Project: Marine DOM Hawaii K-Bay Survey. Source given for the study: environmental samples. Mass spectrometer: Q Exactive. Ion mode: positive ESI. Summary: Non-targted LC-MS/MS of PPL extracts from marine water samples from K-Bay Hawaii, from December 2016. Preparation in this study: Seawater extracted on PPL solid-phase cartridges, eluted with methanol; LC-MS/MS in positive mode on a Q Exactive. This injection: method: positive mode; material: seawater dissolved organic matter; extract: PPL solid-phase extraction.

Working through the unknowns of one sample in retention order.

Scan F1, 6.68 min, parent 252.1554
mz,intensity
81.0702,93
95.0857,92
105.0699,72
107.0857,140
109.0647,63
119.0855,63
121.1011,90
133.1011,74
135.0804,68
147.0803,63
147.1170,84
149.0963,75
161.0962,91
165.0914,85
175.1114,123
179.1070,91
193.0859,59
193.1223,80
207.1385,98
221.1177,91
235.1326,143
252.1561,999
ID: By mass alone: 95.0857 C7H11+, 81.0702 C6H9+.

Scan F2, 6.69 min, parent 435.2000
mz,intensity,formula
81.0699,548,C6H9+
83.0493,385,C5H7O+
93.0699,335,C7H9+
95.0855,398,C7H11+
107.0855,318,C8H11+
121.1015,321,C9H13+
133.0650,327,C9H9O+
145.1013,327,C11H13+
147.0806,364,C10H11O+
149.0231,337,C8H5O3+
149.0964,368,C10H13O+
157.1009,319,C12H13+
173.0964,380,C12H13O+
211.1125,317,C15H15O+
225.1284,339,C16H17O+
295.1327,642,
327.1588,329,C20H23O4+
355.1539,813,C21H23O5+
373.1640,364,C21H25O6+
401.1601,871,C22H25O7+
417.1927,340,C23H29O7+
419.1712,999,C22H27O8+
ID: Best ion formula, uncertain: C23H31O8+. (p = 0.70)

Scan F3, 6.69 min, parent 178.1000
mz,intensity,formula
81.0701,24,
83.0857,69,C6H11+
91.0543,213,
95.0491,36,
97.1013,91,C7H13+
100.0756,35,
105.0336,999,
105.0696,23,
106.0369,93,
119.0492,569,
119.0855,33,
120.0526,62,
125.0963,47,
133.1012,38,
144.0258,40,
161.0597,20,
161.0961,29,
163.0390,67,
178.1003,174,C8H17ClNO+ (precursor)
ID: Ion C8H17ClNO+, likely [M+H]+ of C8H16ClNO; structure open. A better scan would help confirm this. (p = 0.82).
Chance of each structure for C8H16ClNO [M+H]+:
- 8-chlorooctanamide, NC(=O)CCCCCCCCl: 0.46
- something else: 0.54

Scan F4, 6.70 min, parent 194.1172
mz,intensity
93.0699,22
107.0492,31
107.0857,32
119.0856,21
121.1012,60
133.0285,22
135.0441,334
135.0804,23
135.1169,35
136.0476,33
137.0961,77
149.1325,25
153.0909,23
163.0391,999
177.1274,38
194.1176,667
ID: Ion formula C11H16NO2+; adduct and structure open.

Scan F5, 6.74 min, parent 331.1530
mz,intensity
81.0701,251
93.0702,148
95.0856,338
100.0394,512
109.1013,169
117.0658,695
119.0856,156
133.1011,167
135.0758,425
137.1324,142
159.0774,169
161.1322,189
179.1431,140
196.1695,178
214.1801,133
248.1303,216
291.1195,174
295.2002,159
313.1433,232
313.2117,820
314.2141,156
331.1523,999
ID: Best ion formula, uncertain: C19H23O5+.

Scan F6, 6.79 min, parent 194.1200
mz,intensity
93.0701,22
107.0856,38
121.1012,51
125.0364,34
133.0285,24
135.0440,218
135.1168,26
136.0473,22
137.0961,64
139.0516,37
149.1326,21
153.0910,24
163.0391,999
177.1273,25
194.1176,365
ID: Best ion formula, uncertain: C11H16NO2+. Much of the strong signal is not assigned to this ion.

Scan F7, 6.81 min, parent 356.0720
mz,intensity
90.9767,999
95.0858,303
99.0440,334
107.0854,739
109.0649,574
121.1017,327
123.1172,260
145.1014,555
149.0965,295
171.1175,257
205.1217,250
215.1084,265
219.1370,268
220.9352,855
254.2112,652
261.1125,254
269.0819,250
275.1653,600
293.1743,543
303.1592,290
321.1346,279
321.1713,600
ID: By mass alone: 149.0965 C10H13O+, 145.1014 C11H13+, 123.1172 C9H15+, 121.1017 C9H13+, 107.0854 C8H11+, 95.0858 C7H11+.

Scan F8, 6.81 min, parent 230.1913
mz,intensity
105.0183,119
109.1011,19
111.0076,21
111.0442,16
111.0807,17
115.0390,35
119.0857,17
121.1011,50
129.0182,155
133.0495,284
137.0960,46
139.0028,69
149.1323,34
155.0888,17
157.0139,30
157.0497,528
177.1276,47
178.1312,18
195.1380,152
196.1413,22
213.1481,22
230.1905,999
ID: Best ion formula, uncertain: C16H24N+. A better scan would help confirm this. Much of the strong signal is not assigned to this ion.

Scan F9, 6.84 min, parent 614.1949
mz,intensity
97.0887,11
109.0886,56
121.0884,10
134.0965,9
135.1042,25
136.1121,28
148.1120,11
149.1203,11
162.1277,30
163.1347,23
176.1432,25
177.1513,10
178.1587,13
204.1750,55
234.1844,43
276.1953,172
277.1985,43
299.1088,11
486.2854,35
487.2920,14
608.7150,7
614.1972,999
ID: By mass alone: 162.1277 C11H16N+, 148.1120 C10H14N+, 136.1121 C9H14N+, 134.0965 C9H12N+.

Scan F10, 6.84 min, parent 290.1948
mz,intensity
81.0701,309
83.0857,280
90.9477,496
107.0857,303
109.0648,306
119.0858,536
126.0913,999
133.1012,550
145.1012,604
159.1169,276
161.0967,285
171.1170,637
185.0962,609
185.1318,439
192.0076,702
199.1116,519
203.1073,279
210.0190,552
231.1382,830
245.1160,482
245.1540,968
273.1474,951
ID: Best ion formula, uncertain: C14H28NO5+. A better scan would help confirm this.

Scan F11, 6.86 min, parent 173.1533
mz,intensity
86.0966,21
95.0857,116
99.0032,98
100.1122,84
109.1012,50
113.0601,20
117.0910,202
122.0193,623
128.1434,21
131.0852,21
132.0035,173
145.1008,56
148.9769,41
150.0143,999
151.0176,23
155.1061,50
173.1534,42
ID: Ion C10H21O2+, likely [M+H]+ of C10H20O2; structure open. Much of the strong signal is not assigned to this ion.

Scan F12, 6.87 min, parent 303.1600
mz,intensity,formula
81.0701,101,C6H9+
95.0858,83,C7H11+
107.0854,90,C8H11+
119.0854,101,C9H11+
121.1014,85,C9H13+
142.0870,124,
157.1020,144,C12H13+
159.0807,96,C11H11O+
171.1172,169,C13H15+
173.0964,92,C12H13O+
187.1114,96,C13H15O+
194.9409,318,
197.1319,81,C15H17+
199.1129,133,C14H15O+
212.9515,175,
217.9565,85,
229.1234,83,C15H17O2+
243.1382,222,C16H19O2+
257.1538,172,C17H21O2+
285.1137,100,
285.1482,253,C18H21O3+
303.1580,999,C18H23O4+ (precursor)
ID: Best ion formula, uncertain: C18H23O4+. (p = 0.80)

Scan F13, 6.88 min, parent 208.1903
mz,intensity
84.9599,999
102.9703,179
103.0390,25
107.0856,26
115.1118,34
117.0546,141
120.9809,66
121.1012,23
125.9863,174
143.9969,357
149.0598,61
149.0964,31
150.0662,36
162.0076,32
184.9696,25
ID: Best ion formula, uncertain: C10H26NO3+. This spectrum alone may not be enough to confirm it. Much of the strong signal is not assigned to this ion.

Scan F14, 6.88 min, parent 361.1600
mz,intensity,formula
95.0855,64,C7H11+
107.0857,69,C8H11+
109.1013,67,C8H13+
119.0857,76,C9H11+
123.0807,128,C8H11O+
185.0961,64,C13H13O+
209.1328,70,C16H17+
211.1128,65,C15H15O+
213.0904,63,
215.1077,65,C14H15O2+
241.1220,108,C16H17O2+
255.1398,113,C17H19O2+
297.1477,130,C17H22NaO3+
299.1629,138,C17H24NaO3+
315.1586,144,C17H24NaO4+
325.1415,100,
329.1408,68,
343.1539,213,C18H24NaO5+
343.1912,108,
344.1542,111,
345.1722,87,
361.1629,999,C18H26NaO6+ (precursor)
ID: Best ion formula, uncertain: C18H26NaO6+. A better scan would help confirm this. (p = 0.69)

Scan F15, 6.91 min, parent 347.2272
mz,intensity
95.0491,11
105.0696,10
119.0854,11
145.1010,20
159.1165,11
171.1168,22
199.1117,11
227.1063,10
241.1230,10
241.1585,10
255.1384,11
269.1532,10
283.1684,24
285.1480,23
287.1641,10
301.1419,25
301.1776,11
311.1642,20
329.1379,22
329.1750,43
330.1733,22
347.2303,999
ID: By mass alone: 171.1168 C13H15+, 145.1010 C11H13+, 119.0854 C9H11+, 105.0696 C8H9+.

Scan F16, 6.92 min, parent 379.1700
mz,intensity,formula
119.0855,217,C9H11+
133.1012,296,C10H13+
149.0969,211,C10H13O+
159.1177,183,C12H15+
215.1069,280,
229.1222,142,C15H17O2+
269.1527,216,C16H22NaO2+
299.1638,353,C17H24NaO3+
301.1436,272,C18H21O4+
315.1588,367,C17H24NaO4+
317.1393,204,
317.1752,320,
319.1564,194,
333.1701,286,
334.1688,132,
343.1530,331,
345.1333,194,
345.1700,516,
361.1618,392,C18H26NaO6+
363.1432,213,C17H24NaO7+
363.1812,392,
379.1754,999,C18H28NaO7+ (precursor)
ID: Best ion formula, uncertain: C18H28NaO7+. (p = 0.64)

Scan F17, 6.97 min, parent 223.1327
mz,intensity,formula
83.0857,149,C6H11+
93.0699,284,C7H9+
97.1013,200,C7H13+
103.0753,447,C5H11O2+
105.0334,145,C7H5O+
107.0856,232,C8H11+
121.0649,179,C8H9O+
123.0807,164,C8H11O+
125.0964,202,C8H13O+
135.0799,158,C9H11O+
149.0234,414,
149.0965,247,C10H13O+
155.9749,169,
159.1166,195,C12H15+
163.1118,231,C11H15O+
165.0550,261,C9H9O3+
165.0911,651,C10H13O2+
176.9810,150,
177.1274,296,C12H17O+
199.9960,192,
205.1219,212,C13H17O2+
223.1327,999,C13H19O3+ (precursor)
ID: Ion C13H19O3+, likely [M+H]+ of C13H18O3; structure open. (p = 0.83)

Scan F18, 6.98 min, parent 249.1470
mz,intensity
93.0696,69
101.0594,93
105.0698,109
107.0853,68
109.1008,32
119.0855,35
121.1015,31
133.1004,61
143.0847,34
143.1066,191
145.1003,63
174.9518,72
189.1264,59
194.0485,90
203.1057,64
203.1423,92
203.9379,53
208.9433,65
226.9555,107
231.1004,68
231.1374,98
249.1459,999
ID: Mass differences fit H2O to 231.1374, CH2O2 to 203.1423, C2H6O to 203.1057, C2H4O2 to 189.1264. By mass alone: 121.1015 C9H13+, 119.0855 C9H11+, 109.1008 C8H13+, 107.0853 C8H11+, 105.0698 C8H9+, 93.0696 C7H9+.

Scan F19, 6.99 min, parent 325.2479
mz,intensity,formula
81.0702,294,C6H9+
93.0698,235,C7H9+
95.0856,236,C7H11+
119.0855,340,C9H11+
121.1016,271,C9H13+
131.0862,229,C10H11+
133.1013,360,C10H13+
135.1170,265,C10H15+
145.1010,279,C11H13+
147.1172,322,C11H15+
159.1172,275,C12H15+
161.0964,314,C11H13O+
163.1118,235,C11H15O+
171.1165,262,C13H15+
175.1124,314,C12H15O+
189.1272,236,
255.1744,548,
272.2011,482,C18H26NO+
273.1837,999,
274.1885,338,
290.2111,780,C18H28NO2+
325.2502,332,C18H33N2O3+ (precursor)
ID: Best ion formula, uncertain: C18H33N2O3+. This spectrum alone may not be enough to confirm it. (p = 0.58)

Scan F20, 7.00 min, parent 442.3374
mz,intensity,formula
81.0702,27,
93.0698,21,
95.0493,26,
99.0805,57,C6H11O+
107.0858,28,
115.0754,93,C6H11O2+
117.0911,999,C6H13O2+
118.0944,81,
119.0853,20,
161.0963,25,
175.1330,360,C9H19O3+
176.1363,26,
233.1748,153,C12H25O4+
251.1856,22,
291.2164,23,
301.1061,20,
365.1617,37,
425.3093,97,C21H45O8+
426.3125,26,
ID: [M+NH4]+ of C21H44O8, probably PPG (7), CC(O)COC(C)COC(C)COC(C)COC(C)COC(C)COC(C)CO. (p = 0.73).
Chance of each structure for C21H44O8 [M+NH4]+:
- PPG (7), CC(O)COC(C)COC(C)COC(C)COC(C)COC(C)COC(C)CO: 0.73
- CC(O)COCC(C)OCC(C)OCC(C)OCC(C)OCC(C)OCC(C)O: 0.04
- something else: 0.23

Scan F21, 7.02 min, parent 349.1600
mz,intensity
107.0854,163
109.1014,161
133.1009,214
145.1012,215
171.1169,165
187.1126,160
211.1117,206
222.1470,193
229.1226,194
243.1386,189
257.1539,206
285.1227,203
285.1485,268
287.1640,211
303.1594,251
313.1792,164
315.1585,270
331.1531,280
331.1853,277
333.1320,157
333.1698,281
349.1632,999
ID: Reads as calcium adduct ion (CaC14H31NO4S+). (p = 0.51)

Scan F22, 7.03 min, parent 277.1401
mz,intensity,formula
81.0702,63,C6H9+
93.0699,28,C7H9+
105.0699,102,C8H9+
107.0856,81,C8H11+
109.0650,56,C7H9O+
121.1011,57,C9H13+
131.0855,60,C10H11+
145.1009,60,C11H13+
149.0961,52,C10H13O+
157.0497,117,C7H9O4+
159.1173,60,C12H15+
171.1174,61,C13H15+
213.9229,167,
217.1223,60,C14H17O2+
231.1379,32,
231.9334,31,
237.1098,52,C11H18NaO4+
245.0788,181,
246.0806,51,
259.1325,75,
261.1494,51,
277.1408,999,C14H22NaO4+ (precursor)
ID: Best ion formula, uncertain: C14H22NaO4+. This spectrum alone may not be enough to confirm it. (p = 0.60)
